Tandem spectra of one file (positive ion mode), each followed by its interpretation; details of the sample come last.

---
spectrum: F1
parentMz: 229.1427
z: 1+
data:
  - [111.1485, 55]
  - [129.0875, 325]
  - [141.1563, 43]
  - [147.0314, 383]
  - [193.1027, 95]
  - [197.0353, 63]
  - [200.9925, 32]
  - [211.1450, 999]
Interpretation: Tentative composition C12H21O4+. A better scan would help confirm this. Much of the strong signal is not assigned to this ion. Retention time: 10.3 min.

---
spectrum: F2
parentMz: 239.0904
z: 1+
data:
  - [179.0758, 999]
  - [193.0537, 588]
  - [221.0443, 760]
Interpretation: Tentative composition C12H15O5+. A better scan would help confirm this. Much of the strong signal is not assigned to this ion. Retention time: 10.3 min.

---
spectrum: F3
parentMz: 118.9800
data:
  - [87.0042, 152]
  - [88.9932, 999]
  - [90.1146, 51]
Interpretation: Reads as inorganic or metal-containing ion. A better scan would help confirm this. Retention time: 10.3 min.

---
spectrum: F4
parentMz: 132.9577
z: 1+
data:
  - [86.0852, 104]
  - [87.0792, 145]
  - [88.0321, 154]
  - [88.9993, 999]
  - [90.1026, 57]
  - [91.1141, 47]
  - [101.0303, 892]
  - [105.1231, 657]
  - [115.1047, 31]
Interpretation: Reads as inorganic or metal-containing ion. A better scan would help confirm this. Retention time: 10.3 min.

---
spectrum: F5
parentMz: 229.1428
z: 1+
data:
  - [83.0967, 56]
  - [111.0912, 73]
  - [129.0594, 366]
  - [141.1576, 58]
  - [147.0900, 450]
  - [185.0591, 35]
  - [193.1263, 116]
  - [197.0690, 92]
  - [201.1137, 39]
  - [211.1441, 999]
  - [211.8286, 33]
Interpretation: Tentative composition C12H21O4+. A better scan would help confirm this. Much of the strong signal is not assigned to this ion. Retention time: 10.3 min.

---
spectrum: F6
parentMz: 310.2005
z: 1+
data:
  - [91.1125, 50]
  - [93.1171, 145]
  - [105.1377, 33]
  - [107.1473, 55]
  - [121.1250, 438]
  - [131.1124, 147]
  - [144.1522, 36]
  - [149.0964, 363, "C10H13O+"]
  - [157.0611, 89]
  - [167.1319, 96]
  - [251.1841, 999]
Interpretation: Tentative composition C15H29NNaO4+. Another ion of the same compound would help confirm this. Retention time: 10.3 min.

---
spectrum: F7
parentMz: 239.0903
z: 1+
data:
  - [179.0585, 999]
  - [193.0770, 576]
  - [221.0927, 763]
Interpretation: Tentative composition C12H15O5+. A better scan would help confirm this. Much of the strong signal is not assigned to this ion. Retention time: 10.3 min.

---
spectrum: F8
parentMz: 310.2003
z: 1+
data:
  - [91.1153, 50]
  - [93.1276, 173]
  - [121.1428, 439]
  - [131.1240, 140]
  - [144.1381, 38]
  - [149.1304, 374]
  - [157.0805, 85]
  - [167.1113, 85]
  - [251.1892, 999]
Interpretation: Tentative composition C15H29NNaO4+. Another ion of the same compound would help confirm this. Retention time: 10.3 min.

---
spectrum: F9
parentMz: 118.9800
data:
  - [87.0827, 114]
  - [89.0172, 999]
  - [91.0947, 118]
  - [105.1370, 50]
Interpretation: Reads as inorganic or metal-containing ion. A better scan would help confirm this. Retention time: 10.3 min.

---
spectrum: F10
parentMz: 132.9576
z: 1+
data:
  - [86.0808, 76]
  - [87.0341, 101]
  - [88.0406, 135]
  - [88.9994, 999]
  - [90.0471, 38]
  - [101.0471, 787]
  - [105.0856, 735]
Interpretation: Reads as inorganic or metal-containing ion. A better scan would help confirm this. Retention time: 10.3 min.

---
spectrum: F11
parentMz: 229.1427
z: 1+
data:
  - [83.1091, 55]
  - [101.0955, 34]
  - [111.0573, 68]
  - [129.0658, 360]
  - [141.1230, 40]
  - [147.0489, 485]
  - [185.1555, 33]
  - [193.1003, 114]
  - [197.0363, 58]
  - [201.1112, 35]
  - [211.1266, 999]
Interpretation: Tentative composition C12H21O4+. A better scan would help confirm this. Much of the strong signal is not assigned to this ion. Retention time: 10.3 min.

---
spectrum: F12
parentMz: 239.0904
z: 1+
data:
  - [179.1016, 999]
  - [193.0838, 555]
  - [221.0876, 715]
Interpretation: Tentative composition C12H15O5+. A better scan would help confirm this. Much of the strong signal is not assigned to this ion. Retention time: 10.3 min.

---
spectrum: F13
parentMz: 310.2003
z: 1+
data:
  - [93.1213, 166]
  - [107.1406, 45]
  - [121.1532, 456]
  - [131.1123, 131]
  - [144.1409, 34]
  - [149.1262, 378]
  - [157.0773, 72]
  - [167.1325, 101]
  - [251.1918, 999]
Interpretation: Tentative composition C15H29NNaO4+. Another ion of the same compound would help confirm this. Much of the strong signal is not assigned to this ion. Retention time: 10.3 min.

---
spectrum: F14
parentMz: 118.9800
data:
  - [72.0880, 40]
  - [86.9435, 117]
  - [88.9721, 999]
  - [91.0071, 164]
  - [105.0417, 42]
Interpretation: Reads as inorganic or metal-containing ion. Retention time: 10.3 min.

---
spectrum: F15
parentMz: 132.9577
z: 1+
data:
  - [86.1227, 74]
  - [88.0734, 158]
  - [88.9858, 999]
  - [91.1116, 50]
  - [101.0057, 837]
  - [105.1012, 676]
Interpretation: Reads as inorganic or metal-containing ion. A better scan would help confirm this. Retention time: 10.3 min.

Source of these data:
Source: Homo sapiens
Mass spectrometer: LTQ Orbitrap Velos (Thermo Scientific)
Preparation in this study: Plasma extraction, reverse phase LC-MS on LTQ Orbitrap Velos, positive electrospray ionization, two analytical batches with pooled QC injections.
Run details: material: maternal plasma
Project: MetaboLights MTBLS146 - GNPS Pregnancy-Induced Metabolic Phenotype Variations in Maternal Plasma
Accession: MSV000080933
